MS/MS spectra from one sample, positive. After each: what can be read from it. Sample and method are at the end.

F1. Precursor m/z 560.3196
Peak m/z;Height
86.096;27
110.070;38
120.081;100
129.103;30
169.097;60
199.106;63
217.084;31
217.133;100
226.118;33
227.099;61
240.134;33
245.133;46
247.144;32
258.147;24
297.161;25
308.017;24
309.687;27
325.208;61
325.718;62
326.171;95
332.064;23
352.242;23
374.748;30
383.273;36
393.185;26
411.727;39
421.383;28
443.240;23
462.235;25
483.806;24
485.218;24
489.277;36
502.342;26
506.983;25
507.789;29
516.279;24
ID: Tentative composition C27H42N7O6+. Estimated probability 0.54. Eluted at 3.0 min.
Fragment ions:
  516.279 C26H38N5O6+
  462.235 C22H32N5O6+
  443.240 C22H31N6O4+
  332.064 C13H10N5O6+
  325.208 C12H29N4O6+
  297.161 C18H21N2O2+
  258.147 C12H16N7+
  247.144 C14H19N2O2+
  245.133 C19H17+
  240.134 C11H18N3O3+
  227.099 C5H15N4O6+
  217.133 C13H17N2O+
  217.084 C9H9N6O+
  199.106 C7H13N5O2+•
  169.097 C8H13N2O2+
  129.103 C6H13N2O+
  120.081 C8H10N+
  110.070 C5H8N3+
  86.096 C5H12N+

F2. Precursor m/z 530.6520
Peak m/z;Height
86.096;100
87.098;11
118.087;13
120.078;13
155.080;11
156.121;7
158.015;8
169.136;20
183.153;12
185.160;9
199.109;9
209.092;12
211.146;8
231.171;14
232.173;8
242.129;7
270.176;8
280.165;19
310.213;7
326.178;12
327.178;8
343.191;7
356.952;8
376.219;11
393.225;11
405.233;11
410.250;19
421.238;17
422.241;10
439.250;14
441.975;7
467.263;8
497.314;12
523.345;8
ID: By mass alone: 118.087 C5H12NO2+, 86.096 C5H12N+. Often a marker: 86.096 (leucine or isoleucine immonium); isomers are possible. No confident formula. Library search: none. Eluted at 3.3 min.

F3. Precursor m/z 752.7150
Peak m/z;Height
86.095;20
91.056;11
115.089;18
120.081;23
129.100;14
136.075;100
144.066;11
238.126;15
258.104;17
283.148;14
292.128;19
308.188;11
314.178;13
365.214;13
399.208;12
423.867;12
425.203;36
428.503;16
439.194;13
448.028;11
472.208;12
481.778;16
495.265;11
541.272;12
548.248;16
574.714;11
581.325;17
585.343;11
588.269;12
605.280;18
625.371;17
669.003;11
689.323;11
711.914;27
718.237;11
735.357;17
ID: By mass alone: 144.066 C6H10NO3+, 120.081 C8H10N+. Often a marker: 120.081 (phenylalanine immonium); isomers are possible. No confident formula. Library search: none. Eluted at 3.7 min.

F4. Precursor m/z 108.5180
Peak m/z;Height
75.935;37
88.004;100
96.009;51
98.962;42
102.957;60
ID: Likely inorganic or metal-containing ion. A better scan would help confirm this. Estimated probability 0.77. Eluted at 6.5 min.

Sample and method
Organism: Fusobacterium nucleatum
Instrument: maXis
Preparation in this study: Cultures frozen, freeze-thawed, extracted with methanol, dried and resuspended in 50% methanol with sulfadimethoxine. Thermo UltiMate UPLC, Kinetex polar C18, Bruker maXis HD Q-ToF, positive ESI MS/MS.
Sample metadata: medium: fecal culture medium with bile salts; method: polar C18 reverse phase, positive ESI, maXis Q-ToF; time: 72 h anaerobic incubation; extract: methanol; strain: Fusobacterium nucleatum CTI_06; material: bacterial culture
Title: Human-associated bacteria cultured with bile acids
